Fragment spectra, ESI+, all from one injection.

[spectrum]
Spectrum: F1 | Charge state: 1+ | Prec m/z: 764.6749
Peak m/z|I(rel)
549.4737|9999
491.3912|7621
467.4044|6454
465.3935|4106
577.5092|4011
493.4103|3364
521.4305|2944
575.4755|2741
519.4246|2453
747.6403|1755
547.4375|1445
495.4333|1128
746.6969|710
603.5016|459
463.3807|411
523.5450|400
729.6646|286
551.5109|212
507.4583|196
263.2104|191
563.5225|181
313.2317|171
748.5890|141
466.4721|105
Ion formula C47H90NO6+; adduct and structure open. Eluted at 26.1 min.

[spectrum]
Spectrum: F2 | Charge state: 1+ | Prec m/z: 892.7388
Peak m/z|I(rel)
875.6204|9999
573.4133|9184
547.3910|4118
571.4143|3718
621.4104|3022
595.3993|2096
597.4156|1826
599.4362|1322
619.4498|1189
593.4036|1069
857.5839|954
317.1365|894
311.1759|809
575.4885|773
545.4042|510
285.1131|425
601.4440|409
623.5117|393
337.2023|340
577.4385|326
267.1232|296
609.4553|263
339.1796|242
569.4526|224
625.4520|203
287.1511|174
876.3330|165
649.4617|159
Best ion formula, uncertain: C57H98NO6+. Eluted at 26.2 min.

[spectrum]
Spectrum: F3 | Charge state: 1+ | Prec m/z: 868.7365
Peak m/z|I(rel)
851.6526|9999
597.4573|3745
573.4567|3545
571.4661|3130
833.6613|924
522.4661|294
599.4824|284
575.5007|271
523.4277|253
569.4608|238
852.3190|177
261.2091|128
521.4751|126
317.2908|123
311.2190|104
Best ion formula, uncertain: C55H98NO6+. Some main peaks are unassigned, so the spectrum may be mixed. Eluted at 26.2 min.

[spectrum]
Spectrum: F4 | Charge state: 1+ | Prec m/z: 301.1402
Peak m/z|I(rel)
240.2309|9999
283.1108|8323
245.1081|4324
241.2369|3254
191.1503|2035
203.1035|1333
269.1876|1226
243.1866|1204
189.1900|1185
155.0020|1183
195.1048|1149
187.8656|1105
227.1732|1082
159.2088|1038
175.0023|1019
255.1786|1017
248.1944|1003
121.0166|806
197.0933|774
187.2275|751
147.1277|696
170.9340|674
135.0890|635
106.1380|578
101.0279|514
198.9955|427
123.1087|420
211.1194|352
Best ion formula, uncertain: C16H22NaO4+. This scan alone may not settle the call. Eluted at 26.3 min.

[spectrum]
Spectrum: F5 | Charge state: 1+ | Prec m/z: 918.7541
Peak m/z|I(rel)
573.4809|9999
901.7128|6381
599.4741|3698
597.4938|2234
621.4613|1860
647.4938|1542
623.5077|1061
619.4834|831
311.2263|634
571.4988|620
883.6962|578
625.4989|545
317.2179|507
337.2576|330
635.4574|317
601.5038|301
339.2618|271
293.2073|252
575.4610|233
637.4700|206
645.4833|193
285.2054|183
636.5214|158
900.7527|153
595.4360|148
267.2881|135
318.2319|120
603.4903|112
Ion formula C59H100NO6+; adduct and structure open. Eluted at 26.3 min.

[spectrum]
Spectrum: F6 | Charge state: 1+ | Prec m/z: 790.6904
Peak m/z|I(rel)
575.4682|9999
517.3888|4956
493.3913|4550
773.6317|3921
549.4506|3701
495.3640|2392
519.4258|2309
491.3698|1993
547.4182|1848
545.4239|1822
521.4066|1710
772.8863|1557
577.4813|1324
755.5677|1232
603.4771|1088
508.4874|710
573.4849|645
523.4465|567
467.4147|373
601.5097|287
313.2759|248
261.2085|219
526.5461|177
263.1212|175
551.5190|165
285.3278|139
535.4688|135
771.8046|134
C49H92NO6+; most likely C49H88O6 as [M+NH4]+. No structure assigned. Eluted at 26.3 min.

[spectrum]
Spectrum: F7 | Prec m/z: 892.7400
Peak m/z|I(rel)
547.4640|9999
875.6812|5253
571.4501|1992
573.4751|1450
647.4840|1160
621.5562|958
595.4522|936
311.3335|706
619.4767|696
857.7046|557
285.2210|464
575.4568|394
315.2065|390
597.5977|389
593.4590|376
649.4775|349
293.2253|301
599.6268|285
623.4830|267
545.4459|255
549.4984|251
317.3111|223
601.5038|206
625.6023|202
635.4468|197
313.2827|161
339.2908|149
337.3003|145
Best ion formula, uncertain: C57H98NO6+. This scan alone may not settle the call. Eluted at 26.3 min.

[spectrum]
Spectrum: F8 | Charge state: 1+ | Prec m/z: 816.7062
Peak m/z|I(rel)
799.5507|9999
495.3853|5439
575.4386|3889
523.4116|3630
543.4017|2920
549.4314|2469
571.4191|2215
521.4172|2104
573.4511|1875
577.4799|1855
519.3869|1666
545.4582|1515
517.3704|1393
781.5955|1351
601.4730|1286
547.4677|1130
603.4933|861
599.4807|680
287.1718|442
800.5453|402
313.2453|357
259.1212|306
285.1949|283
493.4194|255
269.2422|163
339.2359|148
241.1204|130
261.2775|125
Best ion formula, uncertain: C51H94NO6+. Some main peaks are unassigned, so the spectrum may be mixed. Eluted at 26.4 min.

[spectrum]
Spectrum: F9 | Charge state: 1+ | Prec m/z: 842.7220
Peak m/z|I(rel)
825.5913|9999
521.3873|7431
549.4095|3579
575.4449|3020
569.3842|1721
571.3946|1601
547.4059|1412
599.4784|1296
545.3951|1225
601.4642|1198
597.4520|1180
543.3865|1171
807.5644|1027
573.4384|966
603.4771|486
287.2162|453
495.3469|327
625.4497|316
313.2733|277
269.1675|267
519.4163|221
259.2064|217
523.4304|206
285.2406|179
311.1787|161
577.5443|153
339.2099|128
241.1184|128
Best ion formula, uncertain: C53H96NO6+. Some main peaks are unassigned, so the spectrum may be mixed. Eluted at 26.5 min.

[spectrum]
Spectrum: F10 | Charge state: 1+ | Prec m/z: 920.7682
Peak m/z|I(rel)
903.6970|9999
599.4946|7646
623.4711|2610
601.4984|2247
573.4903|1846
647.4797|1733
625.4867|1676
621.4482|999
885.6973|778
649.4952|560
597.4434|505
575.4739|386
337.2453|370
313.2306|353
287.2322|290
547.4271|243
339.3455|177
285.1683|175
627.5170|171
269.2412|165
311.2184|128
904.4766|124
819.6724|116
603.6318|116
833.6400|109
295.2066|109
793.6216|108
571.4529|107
Best ion formula, uncertain: C59H102NO6+. Eluted at 26.6 min.

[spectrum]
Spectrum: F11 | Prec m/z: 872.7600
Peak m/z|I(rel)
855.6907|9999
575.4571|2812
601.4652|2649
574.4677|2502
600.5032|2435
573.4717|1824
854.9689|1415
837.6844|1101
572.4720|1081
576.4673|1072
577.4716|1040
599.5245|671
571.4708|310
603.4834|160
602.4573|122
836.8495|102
Ion formula C55H100NO6+; adduct and structure open. What was isolated is the M+2 isotope of that ion. Eluted at 26.7 min.

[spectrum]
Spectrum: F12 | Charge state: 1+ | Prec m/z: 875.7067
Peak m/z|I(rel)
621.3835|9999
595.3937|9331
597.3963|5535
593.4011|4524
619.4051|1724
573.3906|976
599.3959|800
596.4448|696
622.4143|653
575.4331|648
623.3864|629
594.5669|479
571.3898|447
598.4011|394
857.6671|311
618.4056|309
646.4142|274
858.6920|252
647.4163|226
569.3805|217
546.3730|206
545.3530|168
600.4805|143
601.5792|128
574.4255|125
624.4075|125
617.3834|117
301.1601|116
Ion formula C55H96NaO6+; adduct and structure open. This scan alone may not settle the call. Eluted at 26.7 min.

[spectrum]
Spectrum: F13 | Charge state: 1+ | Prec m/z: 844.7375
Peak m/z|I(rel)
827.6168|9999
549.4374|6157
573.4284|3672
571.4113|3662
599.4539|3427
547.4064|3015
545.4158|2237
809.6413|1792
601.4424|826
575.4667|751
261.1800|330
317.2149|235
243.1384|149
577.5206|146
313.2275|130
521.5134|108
Best ion formula, uncertain: C53H98NO6+. Some main peaks are unassigned, so the spectrum may be mixed. Eluted at 26.8 min.

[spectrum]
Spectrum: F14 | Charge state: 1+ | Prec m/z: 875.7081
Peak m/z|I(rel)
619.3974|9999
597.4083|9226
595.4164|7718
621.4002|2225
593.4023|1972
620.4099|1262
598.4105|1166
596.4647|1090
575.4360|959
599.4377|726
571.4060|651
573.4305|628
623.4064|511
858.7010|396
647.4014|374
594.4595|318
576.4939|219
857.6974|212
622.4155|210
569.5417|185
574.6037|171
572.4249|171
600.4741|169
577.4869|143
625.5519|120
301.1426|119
Ion formula C55H96NaO6+; adduct and structure open. This scan alone may not settle the call. Eluted at 26.9 min.

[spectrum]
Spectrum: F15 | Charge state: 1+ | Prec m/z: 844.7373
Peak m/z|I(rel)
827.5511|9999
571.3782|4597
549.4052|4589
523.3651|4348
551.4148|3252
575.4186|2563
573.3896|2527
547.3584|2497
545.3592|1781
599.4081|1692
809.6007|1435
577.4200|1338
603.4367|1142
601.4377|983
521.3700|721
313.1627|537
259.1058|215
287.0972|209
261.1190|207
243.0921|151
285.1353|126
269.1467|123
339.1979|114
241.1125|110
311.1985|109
Ion formula C53H98NO6+; adduct and structure open. This scan alone may not settle the call. Some main peaks are unassigned, so the spectrum may be mixed. Eluted at 26.9 min.

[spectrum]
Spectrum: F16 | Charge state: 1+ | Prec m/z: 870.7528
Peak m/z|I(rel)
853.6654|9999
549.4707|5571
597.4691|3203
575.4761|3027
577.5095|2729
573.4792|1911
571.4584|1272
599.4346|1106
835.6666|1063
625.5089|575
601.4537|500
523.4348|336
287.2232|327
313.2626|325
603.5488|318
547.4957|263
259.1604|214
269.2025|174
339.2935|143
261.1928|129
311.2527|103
Ion formula C55H100NO6+; adduct and structure open. Some main peaks are unassigned, so the spectrum may be mixed. Eluted at 27.0 min.

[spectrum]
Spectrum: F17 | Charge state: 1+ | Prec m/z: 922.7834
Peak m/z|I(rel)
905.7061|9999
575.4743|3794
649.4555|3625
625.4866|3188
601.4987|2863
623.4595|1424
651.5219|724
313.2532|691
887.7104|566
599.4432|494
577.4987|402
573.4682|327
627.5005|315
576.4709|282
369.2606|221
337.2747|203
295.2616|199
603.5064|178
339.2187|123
Best ion formula, uncertain: C59H104NO6+. Some main peaks are unassigned, so the spectrum may be mixed. Eluted at 27.0 min.

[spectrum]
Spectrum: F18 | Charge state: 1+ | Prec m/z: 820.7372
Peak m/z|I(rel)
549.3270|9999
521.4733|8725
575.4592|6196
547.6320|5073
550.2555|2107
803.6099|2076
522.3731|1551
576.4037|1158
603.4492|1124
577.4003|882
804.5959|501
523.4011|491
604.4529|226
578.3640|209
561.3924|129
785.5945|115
Best ion formula, uncertain: C51H98NO6+. This scan alone may not settle the call. Some main peaks are unassigned, so the spectrum may be mixed. Eluted at 27.0 min.

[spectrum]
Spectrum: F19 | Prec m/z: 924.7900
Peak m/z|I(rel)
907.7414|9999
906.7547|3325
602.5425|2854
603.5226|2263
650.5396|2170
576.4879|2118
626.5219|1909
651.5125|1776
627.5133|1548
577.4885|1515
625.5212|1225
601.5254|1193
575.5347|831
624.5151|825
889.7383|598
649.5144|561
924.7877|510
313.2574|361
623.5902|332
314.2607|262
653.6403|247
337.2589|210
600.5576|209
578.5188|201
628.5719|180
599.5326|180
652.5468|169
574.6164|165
Best ion formula, uncertain: C59H104NO6+. What was isolated is the M+2 isotope of that ion. Eluted at 27.0 min.

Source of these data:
Species: Homo sapiens
Instrument: LTQ Velos ETD
This injection: clinical group: undiagnosed disease network participant (proband or relative); method: LC-MS/MS lipidomics, positive mode; material: blood plasma
Study: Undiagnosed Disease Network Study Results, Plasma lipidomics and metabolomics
